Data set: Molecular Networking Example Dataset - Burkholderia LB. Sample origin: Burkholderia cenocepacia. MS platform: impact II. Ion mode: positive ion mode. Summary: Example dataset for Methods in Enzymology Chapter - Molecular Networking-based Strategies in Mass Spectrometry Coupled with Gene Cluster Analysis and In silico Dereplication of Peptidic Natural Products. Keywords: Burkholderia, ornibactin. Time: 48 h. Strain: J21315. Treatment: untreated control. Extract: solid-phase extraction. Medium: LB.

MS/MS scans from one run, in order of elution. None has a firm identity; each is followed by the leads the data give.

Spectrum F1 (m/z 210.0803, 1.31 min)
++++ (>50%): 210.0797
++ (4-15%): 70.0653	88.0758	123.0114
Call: Tentatively 3[N-Morpholino]propane sulfonic acid, O=S(=O)(O)CCCN1CCOCC1 (C7H15NO4S, [M+H]+).
Chance of each structure for C7H15NO4S [M+H]+: 3[N-Morpholino]propane sulfonic acid, O=S(=O)(O)CCCN1CCOCC1: 68% | other: 32%

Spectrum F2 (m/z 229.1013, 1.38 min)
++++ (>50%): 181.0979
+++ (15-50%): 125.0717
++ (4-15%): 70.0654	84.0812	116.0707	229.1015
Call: Main product ions: 181.0979 C9H13N2O2+, 125.0717 C6H9N2O+, 84.0812 C5H10N+, 70.0654 C4H8N+. Tentatively cyclo(methionylpropyl), CSCCC1NC(=O)C2CCCN2C1=O or a related isomer (C10H16N2O2S, [M+H]+).
Chance of each structure for C10H16N2O2S [M+H]+: cyclo(methionylpropyl), CSCCC1NC(=O)C2CCCN2C1=O: 59% | other: 41%

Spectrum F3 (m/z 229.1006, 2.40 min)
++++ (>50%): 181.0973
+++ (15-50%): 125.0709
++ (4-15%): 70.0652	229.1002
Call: Fragment formulas: 181.0973 C9H13N2O2+, 125.0709 C6H9N2O+, 70.0652 C4H8N+. Tentatively cyclo(methionylpropyl), CSCCC1NC(=O)C2CCCN2C1=O or a related isomer (C10H16N2O2S, [M+H]+).
Chance of each structure for C10H16N2O2S [M+H]+: cyclo(methionylpropyl), CSCCC1NC(=O)C2CCCN2C1=O: 60% | other: 40%

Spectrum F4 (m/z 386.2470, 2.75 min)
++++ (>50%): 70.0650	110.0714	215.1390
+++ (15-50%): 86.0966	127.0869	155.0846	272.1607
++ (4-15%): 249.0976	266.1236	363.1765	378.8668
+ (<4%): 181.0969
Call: C18H33N4O5+; most likely C18H32N4O5 as [M+H]+. No structure assigned. What was isolated is the M+1 isotope of that ion.

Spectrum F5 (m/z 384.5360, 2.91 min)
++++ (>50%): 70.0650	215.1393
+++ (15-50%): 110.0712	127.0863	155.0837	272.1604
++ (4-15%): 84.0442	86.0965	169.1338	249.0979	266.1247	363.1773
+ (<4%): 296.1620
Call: By mass alone: 86.0965 C5H12N+, 70.0650 C4H8N+.

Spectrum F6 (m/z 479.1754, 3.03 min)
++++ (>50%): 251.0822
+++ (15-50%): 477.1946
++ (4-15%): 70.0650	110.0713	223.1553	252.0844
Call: Fragments: 223.1553 C11H19N4O+, 110.0713 C5H8N3+, 70.0650 C4H8N+. Tentative composition C20H32N4NaO4S2+.

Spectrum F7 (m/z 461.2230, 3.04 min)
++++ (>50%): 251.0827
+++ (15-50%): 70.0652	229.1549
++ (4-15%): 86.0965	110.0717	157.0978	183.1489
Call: By mass alone: 86.0965 C5H12N+, 70.0652 C4H8N+.

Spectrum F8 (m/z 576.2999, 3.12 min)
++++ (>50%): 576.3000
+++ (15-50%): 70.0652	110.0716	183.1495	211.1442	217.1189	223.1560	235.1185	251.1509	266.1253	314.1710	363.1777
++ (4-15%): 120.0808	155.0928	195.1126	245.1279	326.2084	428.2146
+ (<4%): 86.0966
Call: By mass alone: 120.0808 C8H10N+, 86.0966 C5H12N+, 70.0652 C4H8N+.

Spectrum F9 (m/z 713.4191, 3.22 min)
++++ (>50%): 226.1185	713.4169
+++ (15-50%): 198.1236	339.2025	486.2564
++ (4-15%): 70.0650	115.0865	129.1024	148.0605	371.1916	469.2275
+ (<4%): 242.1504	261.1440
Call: Assigned ions: 486.2564 C21H36N5O8+, 226.1185 C10H16N3O3+, 198.1236 C9H16N3O2+. Tentative composition C32H57N8O10+.

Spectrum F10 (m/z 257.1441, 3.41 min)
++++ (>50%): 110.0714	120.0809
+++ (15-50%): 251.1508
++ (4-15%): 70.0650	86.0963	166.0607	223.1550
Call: By mass alone: 120.0809 C8H10N+, 86.0963 C5H12N+, 70.0650 C4H8N+.

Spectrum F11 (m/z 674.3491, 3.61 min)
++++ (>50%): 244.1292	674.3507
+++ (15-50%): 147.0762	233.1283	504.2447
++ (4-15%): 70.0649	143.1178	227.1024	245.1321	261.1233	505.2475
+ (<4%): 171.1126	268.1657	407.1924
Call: Peaks explained: 233.1283 C13H17N2O2+, 147.0762 C5H11N2O3+, 70.0649 C4H8N+. Tentatively CC(N)C(=O)NC(C(=O)N1CCCC1C(=O)NC(Cc1ccc(O)cc1)C(=O)N1CCCC1C(=O)NC(CCC(N)=O)C(=O)O)C(C)C or a related isomer (C32H47N7O9, [M+H]+).
Chance of each structure for C32H47N7O9 [M+H]+: CC(N)C(=O)NC(C(=O)N1CCCC1C(=O)NC(Cc1ccc(O)cc1)C(=O)N1CCCC1C(=O)NC(CCC(N)=O)C(=O)O)C(C)C: 51% | other: 49%

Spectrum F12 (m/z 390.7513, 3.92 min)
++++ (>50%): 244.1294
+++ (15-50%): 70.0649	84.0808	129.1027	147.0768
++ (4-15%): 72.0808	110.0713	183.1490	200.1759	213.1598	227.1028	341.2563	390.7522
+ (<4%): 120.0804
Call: By mass alone: 84.0808 C5H10N+, 72.0808 C4H10N+, 70.0649 C4H8N+.

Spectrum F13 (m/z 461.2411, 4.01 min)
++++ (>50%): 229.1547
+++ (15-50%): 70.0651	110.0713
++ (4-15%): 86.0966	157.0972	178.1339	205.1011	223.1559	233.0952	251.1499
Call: The ion is C20H37N4O6S+. A better scan would help confirm this.

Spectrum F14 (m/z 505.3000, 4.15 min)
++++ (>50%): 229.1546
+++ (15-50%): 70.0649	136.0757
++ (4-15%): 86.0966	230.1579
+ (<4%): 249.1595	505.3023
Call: Peaks explained: 229.1546 C11H21N2O3+, 136.0757 C8H10NO+, 86.0966 C5H12N+, 70.0649 C4H8N+. Tentatively CCC(C)C(NC(=O)C1CCCN1C(=O)C(NC(=O)C(N)Cc1ccc(O)cc1)C(C)CC)C(=O)O or a related isomer (C26H40N4O6, [M+H]+).

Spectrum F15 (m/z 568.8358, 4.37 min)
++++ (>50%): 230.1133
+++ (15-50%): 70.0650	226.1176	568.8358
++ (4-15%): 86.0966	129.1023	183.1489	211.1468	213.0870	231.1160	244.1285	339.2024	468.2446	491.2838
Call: By mass alone: 86.0966 C5H12N+, 70.0650 C4H8N+.

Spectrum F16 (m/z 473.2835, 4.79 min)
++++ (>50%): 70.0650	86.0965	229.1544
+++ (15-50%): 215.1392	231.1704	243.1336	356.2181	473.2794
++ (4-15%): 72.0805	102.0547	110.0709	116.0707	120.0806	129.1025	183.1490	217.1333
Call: Ranked ion formulas (unconfirmed): C23H41N2O8+ 0.14. By mass alone: 102.0547 C4H8NO2+, 86.0965 C5H12N+, 70.0650 C4H8N+.

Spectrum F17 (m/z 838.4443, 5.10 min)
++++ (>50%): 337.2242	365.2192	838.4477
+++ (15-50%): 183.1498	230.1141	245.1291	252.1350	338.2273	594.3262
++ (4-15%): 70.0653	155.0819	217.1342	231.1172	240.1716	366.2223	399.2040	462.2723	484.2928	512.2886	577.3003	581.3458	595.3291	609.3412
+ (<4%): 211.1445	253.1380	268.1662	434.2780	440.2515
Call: Fragment formulas: 252.1350 C12H18N3O3+, 217.1342 C13H17N2O+, 183.1498 C10H19N2O+, 155.0819 C7H11N2O2+. Tentatively CCC(C)C(NC(=O)C1CCCN1C(=O)CNC(=O)C1CCCN1C(=O)C(Cc1ccccc1)NC(=O)C1CCCN1)C(=O)N1CCCC1C(=O)NC(CC(N)=O)C(=O)O or a related isomer (C41H59N9O10, [M+H]+).
Chance of each structure for C41H59N9O10 [M+H]+: CCC(C)C(NC(=O)C1CCCN1C(=O)CNC(=O)C1CCCN1C(=O)C(Cc1ccccc1)NC(=O)C1CCCN1)C(=O)N1CCCC1C(=O)NC(CC(N)=O)C(=O)O: 51% | CC(C)CC(NC(=O)C1CCCN1C(=O)CNC(=O)C1CCCN1C(=O)C(Cc1ccccc1)NC(=O)C1CCCN1)C(=O)N1CCCC1C(=O)NC(CC(N)=O)C(=O)O (in silico): 5% | other: 44%

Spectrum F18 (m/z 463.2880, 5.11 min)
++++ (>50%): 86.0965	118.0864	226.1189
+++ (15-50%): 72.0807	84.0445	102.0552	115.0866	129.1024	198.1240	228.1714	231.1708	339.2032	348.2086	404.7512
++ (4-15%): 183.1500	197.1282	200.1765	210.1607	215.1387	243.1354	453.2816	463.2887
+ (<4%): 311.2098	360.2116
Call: By mass alone: 118.0864 C5H12NO2+, 115.0866 C5H11N2O+, 102.0552 C4H8NO2+, 86.0965 C5H12N+, 84.0445 C4H6NO+, 72.0807 C4H10N+.

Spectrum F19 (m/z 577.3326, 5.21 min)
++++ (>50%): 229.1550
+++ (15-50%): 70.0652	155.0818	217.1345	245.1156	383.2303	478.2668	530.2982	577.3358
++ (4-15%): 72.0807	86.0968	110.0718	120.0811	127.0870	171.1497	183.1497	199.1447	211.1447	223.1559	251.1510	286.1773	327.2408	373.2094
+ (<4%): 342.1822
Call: By mass alone: 120.0811 C8H10N+, 86.0968 C5H12N+, 72.0807 C4H10N+, 70.0652 C4H8N+.
